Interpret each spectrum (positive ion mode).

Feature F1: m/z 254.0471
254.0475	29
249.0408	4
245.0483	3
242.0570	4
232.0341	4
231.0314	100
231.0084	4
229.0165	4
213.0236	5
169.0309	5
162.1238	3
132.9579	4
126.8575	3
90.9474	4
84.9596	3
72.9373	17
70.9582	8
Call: Reads as iron adduct ion (FeC10H16NO3+). RT = 154 s

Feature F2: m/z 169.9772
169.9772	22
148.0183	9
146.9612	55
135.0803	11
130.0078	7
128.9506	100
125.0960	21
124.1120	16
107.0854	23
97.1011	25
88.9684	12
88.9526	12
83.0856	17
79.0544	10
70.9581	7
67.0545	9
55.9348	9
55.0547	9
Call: Reads as iron adduct ion (FeC4H6N2O2+). A better scan would help confirm this. RT = 153 s

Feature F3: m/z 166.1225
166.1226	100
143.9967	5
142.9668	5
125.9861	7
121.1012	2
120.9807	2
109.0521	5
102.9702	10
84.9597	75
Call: Tentative composition C10H16NO+. RT = 157 s

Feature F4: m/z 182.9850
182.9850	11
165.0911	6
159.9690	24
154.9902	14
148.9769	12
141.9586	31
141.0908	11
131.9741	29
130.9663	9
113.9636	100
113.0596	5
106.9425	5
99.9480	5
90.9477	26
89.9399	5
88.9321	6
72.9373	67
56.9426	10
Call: Reads as inorganic or metal-containing ion. RT = 157 s

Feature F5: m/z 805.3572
546.2062	5
528.1907	7
332.1075	12
330.1278	23	C25H16N+
314.0970	42
296.0865	6
245.0763	44	C9H13N2O6+
217.0817	23	C8H13N2O5+
215.1027	40	C9H15N2O4+
201.1230	6	C9H17N2O3+
199.0714	10	C8H11N2O4+
187.1076	100	C8H15N2O3+
181.0604	11	C8H9N2O3+
173.1282	23	C8H17N2O2+
88.0393	11	C3H6NO2+
86.0965	25	C5H12N+
84.0445	5	C4H6NO+
72.0810	35	C4H10N+
Call: Likely formula C32H52N8O16 ([M+H]+, ion C32H53N8O16+). RT = 138 s

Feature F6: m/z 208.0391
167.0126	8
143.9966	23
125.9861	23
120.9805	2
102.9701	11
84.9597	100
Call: Reads as calcium adduct ion (CaC7H10N3O2+). RT = 156 s

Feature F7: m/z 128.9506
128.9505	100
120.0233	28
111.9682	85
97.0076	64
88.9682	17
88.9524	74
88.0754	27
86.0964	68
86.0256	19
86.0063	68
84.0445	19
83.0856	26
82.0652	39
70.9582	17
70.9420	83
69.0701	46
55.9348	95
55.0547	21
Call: Reads as inorganic or metal-containing ion. RT = 136 s

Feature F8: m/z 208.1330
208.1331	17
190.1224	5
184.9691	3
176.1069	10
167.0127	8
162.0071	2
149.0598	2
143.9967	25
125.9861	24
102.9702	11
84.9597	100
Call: Ion formula C12H18NO2+; adduct and structure open. A better scan would help confirm this. Some main peaks are unassigned, so the spectrum may be mixed. RT = 144 s

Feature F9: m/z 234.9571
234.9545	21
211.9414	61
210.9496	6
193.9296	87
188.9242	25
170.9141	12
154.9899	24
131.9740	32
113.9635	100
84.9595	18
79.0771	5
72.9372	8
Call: Reads as inorganic or metal-containing ion. RT = 137 s

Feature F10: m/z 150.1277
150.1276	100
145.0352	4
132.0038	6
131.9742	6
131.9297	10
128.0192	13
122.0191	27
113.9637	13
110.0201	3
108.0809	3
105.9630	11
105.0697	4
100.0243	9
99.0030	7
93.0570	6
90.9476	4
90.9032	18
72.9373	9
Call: Tentative composition C10H16N+. RT = 147 s

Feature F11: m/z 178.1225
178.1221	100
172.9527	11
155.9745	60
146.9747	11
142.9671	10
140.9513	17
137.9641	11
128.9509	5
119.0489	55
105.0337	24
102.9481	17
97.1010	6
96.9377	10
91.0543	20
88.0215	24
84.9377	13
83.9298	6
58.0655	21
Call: Ion formula C11H16NO+; adduct and structure open. RT = 151 s

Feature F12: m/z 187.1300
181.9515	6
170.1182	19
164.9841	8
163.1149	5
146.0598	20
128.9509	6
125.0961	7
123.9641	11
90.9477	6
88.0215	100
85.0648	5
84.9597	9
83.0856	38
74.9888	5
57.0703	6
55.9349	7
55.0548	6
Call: Formula: undetermined. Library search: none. RT = 153 s

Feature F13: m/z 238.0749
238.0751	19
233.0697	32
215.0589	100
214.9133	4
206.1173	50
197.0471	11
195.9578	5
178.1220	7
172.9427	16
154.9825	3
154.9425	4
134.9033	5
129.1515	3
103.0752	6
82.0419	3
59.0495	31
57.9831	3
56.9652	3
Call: Fragments with one fitting formula: 103.0752 C5H11O2+, 59.0495 C3H7O+. Formula: undetermined. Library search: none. RT = 155 s

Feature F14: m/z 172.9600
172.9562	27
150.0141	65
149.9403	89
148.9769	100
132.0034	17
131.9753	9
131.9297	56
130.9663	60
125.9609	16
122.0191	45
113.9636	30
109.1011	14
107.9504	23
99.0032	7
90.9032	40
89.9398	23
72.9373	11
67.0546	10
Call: Reads as inorganic or metal-containing ion. RT = 153 s

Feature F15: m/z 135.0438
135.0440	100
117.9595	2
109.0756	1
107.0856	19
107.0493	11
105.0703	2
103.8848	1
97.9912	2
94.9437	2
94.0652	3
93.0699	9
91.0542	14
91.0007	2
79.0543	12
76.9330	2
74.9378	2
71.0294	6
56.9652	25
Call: Ion formula C8H7O2+; adduct and structure open. RT = 158 s

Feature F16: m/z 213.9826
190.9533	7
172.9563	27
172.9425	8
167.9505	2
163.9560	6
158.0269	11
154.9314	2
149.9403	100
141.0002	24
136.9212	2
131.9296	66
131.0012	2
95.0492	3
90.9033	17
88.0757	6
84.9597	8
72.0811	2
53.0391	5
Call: Reads as inorganic or metal-containing ion. RT = 149 s

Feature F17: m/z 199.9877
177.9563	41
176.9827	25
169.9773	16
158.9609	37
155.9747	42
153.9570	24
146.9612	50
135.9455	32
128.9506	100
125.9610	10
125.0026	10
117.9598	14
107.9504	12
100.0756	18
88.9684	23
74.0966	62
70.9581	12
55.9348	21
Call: Reads as inorganic or metal-containing ion. RT = 137 s

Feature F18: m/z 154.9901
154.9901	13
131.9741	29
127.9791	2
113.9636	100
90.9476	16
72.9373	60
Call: Reads as inorganic or metal-containing ion. RT = 141 s

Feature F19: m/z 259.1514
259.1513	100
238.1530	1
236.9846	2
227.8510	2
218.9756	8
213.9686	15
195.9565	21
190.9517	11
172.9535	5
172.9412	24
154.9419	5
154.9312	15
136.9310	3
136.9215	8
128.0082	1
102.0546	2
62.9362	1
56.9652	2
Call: Reads as inorganic or metal-containing ion. RT = 153 s

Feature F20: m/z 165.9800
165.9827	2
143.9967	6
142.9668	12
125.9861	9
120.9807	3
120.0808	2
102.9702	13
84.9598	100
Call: Reads as inorganic or metal-containing ion. RT = 144 s

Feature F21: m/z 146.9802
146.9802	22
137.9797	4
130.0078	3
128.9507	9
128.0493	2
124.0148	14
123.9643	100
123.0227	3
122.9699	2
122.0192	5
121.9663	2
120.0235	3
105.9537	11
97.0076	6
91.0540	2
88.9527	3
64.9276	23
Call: Reads as inorganic or metal-containing ion. A better scan would help confirm this. RT = 142 s

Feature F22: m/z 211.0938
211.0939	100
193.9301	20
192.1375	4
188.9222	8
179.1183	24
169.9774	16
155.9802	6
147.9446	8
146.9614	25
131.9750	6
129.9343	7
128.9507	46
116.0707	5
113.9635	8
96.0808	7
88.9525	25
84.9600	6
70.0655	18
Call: Reads as inorganic or metal-containing ion. A better scan would help confirm this. RT = 135 s

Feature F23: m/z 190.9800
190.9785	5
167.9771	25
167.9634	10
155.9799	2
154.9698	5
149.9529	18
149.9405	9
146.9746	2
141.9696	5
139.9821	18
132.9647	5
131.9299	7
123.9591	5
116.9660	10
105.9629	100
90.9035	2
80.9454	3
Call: Reads as inorganic or metal-containing ion. RT = 155 s

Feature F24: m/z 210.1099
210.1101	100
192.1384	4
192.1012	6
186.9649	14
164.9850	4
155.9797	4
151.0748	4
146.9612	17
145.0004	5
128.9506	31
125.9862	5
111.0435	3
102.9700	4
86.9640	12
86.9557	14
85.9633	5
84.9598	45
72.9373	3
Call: Reads as inorganic or metal-containing ion. RT = 154 s

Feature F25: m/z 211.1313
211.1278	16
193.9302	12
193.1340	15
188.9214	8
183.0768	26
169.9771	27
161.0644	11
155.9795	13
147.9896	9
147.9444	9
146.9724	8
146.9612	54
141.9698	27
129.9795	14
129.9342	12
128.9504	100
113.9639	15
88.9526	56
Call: Formula: undetermined. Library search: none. RT = 151 s

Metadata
Sample origin: Mus musculus
MS platform: Q Exactive
Extract: methanol-water (4:1)
Health: healthy
Strain: C57BL/6N
Treatment: control (no sleep deprivation)
Material: serum
Method: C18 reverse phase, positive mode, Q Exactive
Data set: ONR Primary - plasma
Tags: sleep, GNPS, plasma, metabolomics
